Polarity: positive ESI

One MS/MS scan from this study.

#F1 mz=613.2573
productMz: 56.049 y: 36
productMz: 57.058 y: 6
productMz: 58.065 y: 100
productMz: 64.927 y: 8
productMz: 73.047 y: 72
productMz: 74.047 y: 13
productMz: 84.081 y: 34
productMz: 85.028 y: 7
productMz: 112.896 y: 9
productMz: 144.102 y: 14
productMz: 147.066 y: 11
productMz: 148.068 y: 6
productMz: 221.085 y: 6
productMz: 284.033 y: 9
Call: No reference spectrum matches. Formula: undetermined. Small ions: 144.102 C7H14NO2+, 85.028 C4H5O2+, 84.081 C5H10N+, 58.065 C3H8N+, 56.049 C3H6N+.
